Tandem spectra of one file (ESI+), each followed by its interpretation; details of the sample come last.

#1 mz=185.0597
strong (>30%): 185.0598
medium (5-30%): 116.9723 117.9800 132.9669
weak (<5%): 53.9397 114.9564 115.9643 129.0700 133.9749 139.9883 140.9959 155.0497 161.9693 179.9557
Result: Composition C12H9O2+; not identified further. This scan alone may not settle the call. tR 353 s.

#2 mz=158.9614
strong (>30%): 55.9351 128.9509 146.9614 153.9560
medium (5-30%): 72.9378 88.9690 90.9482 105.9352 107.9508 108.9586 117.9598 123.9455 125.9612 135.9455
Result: Reads as inorganic or metal-containing ion. tR 345 s.

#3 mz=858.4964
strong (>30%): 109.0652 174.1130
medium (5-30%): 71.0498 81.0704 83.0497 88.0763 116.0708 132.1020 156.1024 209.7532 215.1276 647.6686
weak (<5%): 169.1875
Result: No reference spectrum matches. No formula scored well. Fragments with one fitting formula: 174.1130 C8H16NO3+, 156.1024 C8H14NO2+, 132.1020 C6H14NO2+, 116.0708 C5H10NO2+, 109.0652 C7H9O+, 88.0763 C4H10NO+, 83.0497 C5H7O+, 81.0704 C6H9+. tR 359 s.

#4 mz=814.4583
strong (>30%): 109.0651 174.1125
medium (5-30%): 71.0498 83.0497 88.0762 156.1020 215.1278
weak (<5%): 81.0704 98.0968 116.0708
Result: Likely formula C41H67NO15 ([M+H]+, ion C41H68NO15+). Class: Carboxylic acids and derivatives. tR 366 s.
Ranked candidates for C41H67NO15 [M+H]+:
  0.19 Leucomycin V, 3-acetate 4B-butanoate, CCCC(=O)OC1C(C)OC(OC2C(C)OC(OC3C(CC=O)CC(C)C(O)C=CC=CCC(C)OC(=O)CC(OC(C)=O)C3OC)C(O)C2N(C)C)CC1(C)O
  0.13 midecamycin, CCC(=O)OC1CC(=O)OC(C)CC=CC=CC(O)C(C)CC(CC=O)C(OC2OC(C)C(OC3CC(C)(O)C(OC(=O)CC)C(C)O3)C(N(C)C)C2O)C1OC
  0.07 CCCC(=O)OC1C(C)OC(OC2C(C)OC(OC3C(CC=O)CC(C)C(OC(C)=O)C=CC=CCC(C)OC(=O)CC(O)C3OC)C(O)C2N(C)C)CC1(C)O
  0.07 COC1C(OC(C)=O)CC(=O)OC(C)CC=CC=CC(O)C(C)CC(CC=O)C1OC1OC(C)C(OC2CC(C)(O)C(OC(=O)C(C)C)C(C)O2)C(N(C)C)C1O (in silico)
  0.06 CCCC(=O)OC1(C)CC(OC2C(C)OC(OC3C(CC=O)CC(C)C(O)C=CC=CCC(C)OC(=O)CC(OC(C)=O)C3OC)C(O)C2N(C)C)OC(C)C1O
  0.48 something else
Peak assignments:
  m/z 71.0498 C4H7O+
  m/z 83.0497 C5H7O+
  m/z 88.0762 C4H10NO+
  m/z 98.0968 C6H12N+
  m/z 109.0651 C7H9O+
  m/z 116.0708 C5H10NO2+
  m/z 156.1020 C8H14NO2+
  m/z 174.1125 C8H16NO3+
  m/z 215.1278 C11H19O4+

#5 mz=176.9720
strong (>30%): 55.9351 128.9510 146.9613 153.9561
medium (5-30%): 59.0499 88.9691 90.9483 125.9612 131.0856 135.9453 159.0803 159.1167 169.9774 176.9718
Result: Reads as inorganic or metal-containing ion. tR 362 s.

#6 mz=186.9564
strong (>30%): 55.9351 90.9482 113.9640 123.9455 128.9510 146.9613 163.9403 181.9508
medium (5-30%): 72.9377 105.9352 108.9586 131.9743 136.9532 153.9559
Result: Reads as inorganic or metal-containing ion. tR 357 s.

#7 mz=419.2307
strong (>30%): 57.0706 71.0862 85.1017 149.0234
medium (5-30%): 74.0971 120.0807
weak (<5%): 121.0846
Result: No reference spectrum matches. No formula scored well. Fragments with one fitting formula: 120.0807 C8H10N+, 85.1017 C6H13+. tR 347 s.

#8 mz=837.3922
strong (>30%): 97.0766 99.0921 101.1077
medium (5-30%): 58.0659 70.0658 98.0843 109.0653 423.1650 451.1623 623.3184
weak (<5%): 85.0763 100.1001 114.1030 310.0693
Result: Likely formula C43H56N4O13 ([M+H]+, ion C43H57N4O13+). tR 361 s.
Ranked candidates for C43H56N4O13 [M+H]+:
  0.16 COC1C=COC2(C)Oc3c(C)c(O)c4c(O)c(c(C=NN5CCN(C)CC5)c(O)c4c3C2=O)NC(=O)C(C)=CC=CC(C)(O)C(=O)C(C)C(O)C(C)C(OC(C)=O)C1C
  0.84 something else
Peak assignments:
  m/z 58.0659 C3H8N+
  m/z 70.0658 C4H8N+
  m/z 97.0766 C5H9N2+
  m/z 99.0921 C5H11N2+
  m/z 101.1077 C5H13N2+
  m/z 109.0653 C7H9O+
  m/z 423.1650 C21H27O9+
  m/z 451.1623 C23H23N4O6+
  m/z 623.3184 C31H47N2O11+

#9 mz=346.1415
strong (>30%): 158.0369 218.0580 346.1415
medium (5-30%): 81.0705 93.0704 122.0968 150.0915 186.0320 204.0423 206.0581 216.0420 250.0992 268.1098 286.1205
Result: [M+H]+ of C16H24ClNO5; a weak lead is COC(=O)C1(C(O)C2C=CCCC2)NC(=O)C(CCCl)C1(C)O or something close to it. Class: Carboxylic acids and derivatives. tR 347 s.
Ranked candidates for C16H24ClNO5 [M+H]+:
  0.42 COC(=O)C1(C(O)C2C=CCCC2)NC(=O)C(CCCl)C1(C)O
  0.58 something else
Peak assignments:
  m/z 81.0705 C6H9+
  m/z 93.0704 C7H9+
  m/z 122.0968 C8H12N+
  m/z 150.0915 C9H12NO+ (loss of C7H13ClO4)
  m/z 158.0369 C7H9ClNO+ (loss of C9H16O4)
  m/z 186.0320 C8H9ClNO2+ (loss of C8H16O3)
  m/z 204.0423 C8H11ClNO3+ (loss of C8H14O2)
  m/z 206.0581 C8H13ClNO3+ (loss of C8H12O2)
  m/z 216.0420 C9H11ClNO3+ (loss of C7H14O2)
  m/z 218.0580 C9H13ClNO3+ (loss of C7H12O2)
  m/z 250.0992 C14H17ClNO+ (loss of C2H8O4)
  m/z 268.1098 C14H19ClNO2+ (loss of C2H6O3)
  m/z 286.1205 C14H21ClNO3+ (loss of C2H4O2)
  m/z 346.1415 precursor

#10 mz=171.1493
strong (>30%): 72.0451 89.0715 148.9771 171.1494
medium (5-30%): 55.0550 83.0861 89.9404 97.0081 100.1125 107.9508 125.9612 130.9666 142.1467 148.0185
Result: [M+H]+ of C9H18N2O; a weak lead is 3-Cyclohexyl-1,1-dimethylurea, CN(C)C(=O)NC1CCCCC1 or something close to it. tR 346 s.
Ranked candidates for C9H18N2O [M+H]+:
  0.48 3-Cyclohexyl-1,1-dimethylurea, CN(C)C(=O)NC1CCCCC1
  0.52 something else
Peak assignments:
  m/z 55.0550 C4H7+ (loss of C5H12N2O)
  m/z 72.0451 C3H6NO+ (loss of C6H13N)
  m/z 83.0861 C6H11+ (loss of C3H8N2O)
  m/z 89.0715 C3H9N2O+ (loss of C6H10)
  m/z 100.1125 C6H14N+ (loss of C3H5NO)
  m/z 171.1494 precursor

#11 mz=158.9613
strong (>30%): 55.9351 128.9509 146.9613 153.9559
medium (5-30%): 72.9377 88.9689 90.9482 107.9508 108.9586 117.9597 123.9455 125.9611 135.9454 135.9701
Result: Reads as inorganic or metal-containing ion. tR 369 s.

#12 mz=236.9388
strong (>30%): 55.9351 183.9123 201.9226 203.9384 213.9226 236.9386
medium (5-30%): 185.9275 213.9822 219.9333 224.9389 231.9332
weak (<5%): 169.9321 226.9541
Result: Reads as inorganic or metal-containing ion. tR 363 s.

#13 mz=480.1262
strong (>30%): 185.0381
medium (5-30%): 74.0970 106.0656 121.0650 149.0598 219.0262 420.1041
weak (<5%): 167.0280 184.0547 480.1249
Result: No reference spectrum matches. Tentative formulas, best first: C21H26N3O6S2+ 0.51. If right, neutral C21H25N3O6S2, [M+H]+. If C21H26N3O6S2+: main product ions: 420.1041 C19H22N3O4S2+, 149.0598 C9H9O2+, 121.0650 C8H9O+, 106.0656 C7H8N+, 74.0970 C4H12N+. tR 360 s.

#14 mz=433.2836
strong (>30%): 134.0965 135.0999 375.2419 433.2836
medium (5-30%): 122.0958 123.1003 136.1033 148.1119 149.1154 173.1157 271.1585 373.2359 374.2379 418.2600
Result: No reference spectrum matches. No formula scored well. Fragments with one fitting formula: 148.1119 C10H14N+, 134.0965 C9H12N+. tR 367 s.

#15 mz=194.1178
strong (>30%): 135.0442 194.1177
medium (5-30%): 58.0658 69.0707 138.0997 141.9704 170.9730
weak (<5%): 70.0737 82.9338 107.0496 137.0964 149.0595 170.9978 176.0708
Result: Likely formula C11H15NO2 ([M+H]+, ion C11H16NO2+). This scan alone may not settle the call. tR 360 s.
Ranked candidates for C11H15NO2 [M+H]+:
  0.16 1,3-Benzodioxolylbutanamine, CCC(N)Cc1ccc2c(c1)OCO2
  0.03 CNC(C)Cc1cccc(C(=O)O)c1 (in silico)
  0.81 something else
Peak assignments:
  m/z 58.0658 C3H8N+ (loss of C8H8O2)
  m/z 69.0707 C5H9+ (loss of C6H7NO2)
  m/z 107.0496 C7H7O+ (loss of C4H9NO)
  m/z 135.0442 C8H7O2+ (loss of C3H9N)
  m/z 137.0964 C9H13O+ (loss of C2H3NO)
  m/z 149.0595 C9H9O2+ (loss of C2H7N)
  m/z 194.1177 precursor

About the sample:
Instrument: Q Exactive HF
Preparation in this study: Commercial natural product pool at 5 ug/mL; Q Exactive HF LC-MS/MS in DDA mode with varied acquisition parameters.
Material: commercial natural products pool
Dose: 5 ug/mL
Method: DDA, AGC target 5E5
Title: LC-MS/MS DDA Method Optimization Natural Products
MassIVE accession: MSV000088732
